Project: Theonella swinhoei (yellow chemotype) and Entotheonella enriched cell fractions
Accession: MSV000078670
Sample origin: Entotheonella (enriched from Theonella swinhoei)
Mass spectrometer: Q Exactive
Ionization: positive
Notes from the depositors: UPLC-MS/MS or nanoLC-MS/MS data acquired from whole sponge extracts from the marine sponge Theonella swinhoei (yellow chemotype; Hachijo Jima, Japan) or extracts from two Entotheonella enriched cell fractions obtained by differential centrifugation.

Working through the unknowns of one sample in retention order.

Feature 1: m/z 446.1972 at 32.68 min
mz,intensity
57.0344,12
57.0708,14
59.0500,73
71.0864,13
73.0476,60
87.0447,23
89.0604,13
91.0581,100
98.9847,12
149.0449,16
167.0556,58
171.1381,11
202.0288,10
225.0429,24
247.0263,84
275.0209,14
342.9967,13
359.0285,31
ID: By mass alone: 89.0604 C4H9O2+, 87.0447 C4H7O2+, 71.0864 C5H11+, 59.0500 C3H7O+. No formula scored well. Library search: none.

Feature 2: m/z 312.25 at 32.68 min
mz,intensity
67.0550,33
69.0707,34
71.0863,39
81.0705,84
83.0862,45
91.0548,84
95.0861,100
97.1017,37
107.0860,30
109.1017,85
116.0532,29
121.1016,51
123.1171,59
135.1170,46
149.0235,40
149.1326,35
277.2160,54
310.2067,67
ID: By mass alone: 109.1017 C8H13+, 107.0860 C8H11+, 97.1017 C7H13+, 95.0861 C7H11+, 91.0548 C7H7+, 83.0862 C6H11+, 81.0705 C6H9+, 71.0863 C5H11+, 69.0707 C5H9+, 67.0550 C5H7+. No formula scored well. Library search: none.

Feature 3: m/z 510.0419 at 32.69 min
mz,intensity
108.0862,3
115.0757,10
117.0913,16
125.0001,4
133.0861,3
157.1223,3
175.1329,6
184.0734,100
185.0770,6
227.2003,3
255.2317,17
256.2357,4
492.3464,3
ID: By mass alone: 117.0913 C6H13O2+, 115.0757 C6H11O2+. No formula scored well. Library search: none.

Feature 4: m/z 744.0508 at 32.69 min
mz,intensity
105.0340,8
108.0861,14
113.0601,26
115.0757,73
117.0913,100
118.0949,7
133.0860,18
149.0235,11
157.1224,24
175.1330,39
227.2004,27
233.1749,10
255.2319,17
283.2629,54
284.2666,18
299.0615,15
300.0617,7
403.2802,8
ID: By mass alone: 117.0913 C6H13O2+, 115.0757 C6H11O2+, 113.0601 C6H9O2+. No formula scored well. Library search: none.

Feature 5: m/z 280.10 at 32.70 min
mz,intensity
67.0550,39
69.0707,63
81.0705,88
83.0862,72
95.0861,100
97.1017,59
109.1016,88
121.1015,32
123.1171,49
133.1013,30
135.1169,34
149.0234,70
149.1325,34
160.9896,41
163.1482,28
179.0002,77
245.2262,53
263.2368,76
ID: By mass alone: 149.1325 C11H17+, 135.1169 C10H15+, 123.1171 C9H15+, 121.1015 C9H13+, 109.1016 C8H13+, 97.1017 C7H13+, 95.0861 C7H11+, 83.0862 C6H11+, 81.0705 C6H9+, 69.0707 C5H9+, 67.0550 C5H7+. No formula scored well. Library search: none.

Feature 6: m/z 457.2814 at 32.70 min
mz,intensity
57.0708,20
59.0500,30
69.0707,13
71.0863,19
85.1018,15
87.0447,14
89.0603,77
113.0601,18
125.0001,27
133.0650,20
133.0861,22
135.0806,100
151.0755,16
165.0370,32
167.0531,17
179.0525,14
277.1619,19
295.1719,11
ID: By mass alone: 113.0601 C6H9O2+, 89.0603 C4H9O2+, 87.0447 C4H7O2+, 85.1018 C6H13+, 71.0863 C5H11+, 69.0707 C5H9+, 59.0500 C3H7O+. No formula scored well. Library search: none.

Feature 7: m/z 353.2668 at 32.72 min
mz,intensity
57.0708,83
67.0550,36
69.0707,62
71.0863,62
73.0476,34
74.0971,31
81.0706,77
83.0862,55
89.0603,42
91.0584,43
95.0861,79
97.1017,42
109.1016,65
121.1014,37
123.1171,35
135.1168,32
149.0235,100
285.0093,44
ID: By mass alone: 135.1168 C10H15+, 123.1171 C9H15+, 121.1014 C9H13+, 109.1016 C8H13+, 97.1017 C7H13+, 95.0861 C7H11+, 89.0603 C4H9O2+, 83.0862 C6H11+, 81.0706 C6H9+, 74.0971 C4H12N+, 71.0863 C5H11+, 69.0707 C5H9+, 67.0550 C5H7+. No formula scored well. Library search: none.

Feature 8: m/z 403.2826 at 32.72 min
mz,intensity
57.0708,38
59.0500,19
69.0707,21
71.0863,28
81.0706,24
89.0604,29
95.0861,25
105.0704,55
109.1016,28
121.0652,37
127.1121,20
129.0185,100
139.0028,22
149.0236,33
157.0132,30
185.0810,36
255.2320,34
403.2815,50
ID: By mass alone: 127.1121 C8H15O+, 121.0652 C8H9O+, 109.1016 C8H13+, 105.0704 C8H9+, 95.0861 C7H11+, 89.0604 C4H9O2+, 81.0706 C6H9+, 71.0863 C5H11+, 69.0707 C5H9+, 59.0500 C3H7O+. No formula scored well. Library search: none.

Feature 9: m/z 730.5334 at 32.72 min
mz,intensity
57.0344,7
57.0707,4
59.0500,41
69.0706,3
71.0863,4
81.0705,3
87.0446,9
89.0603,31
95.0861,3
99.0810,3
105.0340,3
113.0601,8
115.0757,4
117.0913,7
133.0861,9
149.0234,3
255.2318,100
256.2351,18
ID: By mass alone: 117.0913 C6H13O2+, 113.0601 C6H9O2+, 89.0603 C4H9O2+, 87.0446 C4H7O2+, 59.0500 C3H7O+. No formula scored well. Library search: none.

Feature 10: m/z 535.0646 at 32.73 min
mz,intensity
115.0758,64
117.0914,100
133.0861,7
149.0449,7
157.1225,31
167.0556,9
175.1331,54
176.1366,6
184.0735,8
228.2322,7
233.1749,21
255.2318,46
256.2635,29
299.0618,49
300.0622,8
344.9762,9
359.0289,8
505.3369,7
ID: By mass alone: 117.0914 C6H13O2+, 115.0758 C6H11O2+. No formula scored well. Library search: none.

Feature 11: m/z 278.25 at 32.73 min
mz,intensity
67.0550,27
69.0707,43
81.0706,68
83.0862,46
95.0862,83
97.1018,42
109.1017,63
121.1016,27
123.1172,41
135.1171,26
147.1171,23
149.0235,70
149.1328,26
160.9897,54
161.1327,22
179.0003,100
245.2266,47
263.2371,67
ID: By mass alone: 161.1327 C12H17+, 149.1328 C11H17+, 147.1171 C11H15+, 135.1171 C10H15+, 123.1172 C9H15+, 121.1016 C9H13+, 109.1017 C8H13+, 97.1018 C7H13+, 95.0862 C7H11+, 83.0862 C6H11+, 81.0706 C6H9+, 69.0707 C5H9+, 67.0550 C5H7+. No formula scored well. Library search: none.

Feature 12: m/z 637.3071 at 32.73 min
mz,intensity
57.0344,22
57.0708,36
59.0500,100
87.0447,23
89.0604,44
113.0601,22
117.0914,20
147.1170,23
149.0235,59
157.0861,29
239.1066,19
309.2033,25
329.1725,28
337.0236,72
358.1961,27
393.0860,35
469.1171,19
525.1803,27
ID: By mass alone: 147.1170 C11H15+, 117.0914 C6H13O2+, 113.0601 C6H9O2+, 89.0604 C4H9O2+, 87.0447 C4H7O2+. No formula scored well. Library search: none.

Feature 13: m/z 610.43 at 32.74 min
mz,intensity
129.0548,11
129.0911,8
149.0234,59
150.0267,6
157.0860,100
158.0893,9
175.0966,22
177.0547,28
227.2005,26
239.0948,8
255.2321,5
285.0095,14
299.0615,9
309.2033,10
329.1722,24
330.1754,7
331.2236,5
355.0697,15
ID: By mass alone: 129.0911 C7H13O2+, 129.0548 C6H9O3+. No formula scored well. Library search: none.

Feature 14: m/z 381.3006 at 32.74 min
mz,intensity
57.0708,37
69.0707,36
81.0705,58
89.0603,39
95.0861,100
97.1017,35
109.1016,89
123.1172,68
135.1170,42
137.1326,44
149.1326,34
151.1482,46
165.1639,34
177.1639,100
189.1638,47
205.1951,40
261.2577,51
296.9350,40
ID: By mass alone: 165.1639 C12H21+, 151.1482 C11H19+, 149.1326 C11H17+, 137.1326 C10H17+, 135.1170 C10H15+, 123.1172 C9H15+, 109.1016 C8H13+, 97.1017 C7H13+, 95.0861 C7H11+, 89.0603 C4H9O2+, 81.0705 C6H9+, 69.0707 C5H9+. No formula scored well. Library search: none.

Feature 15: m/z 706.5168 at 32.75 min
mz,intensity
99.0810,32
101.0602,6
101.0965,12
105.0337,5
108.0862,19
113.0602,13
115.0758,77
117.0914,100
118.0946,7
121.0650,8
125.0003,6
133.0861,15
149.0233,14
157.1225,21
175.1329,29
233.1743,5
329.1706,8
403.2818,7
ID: By mass alone: 121.0650 C8H9O+, 117.0914 C6H13O2+, 115.0758 C6H11O2+, 113.0602 C6H9O2+, 101.0965 C6H13O+, 101.0602 C5H9O2+, 99.0810 C6H11O+. No formula scored well. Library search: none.
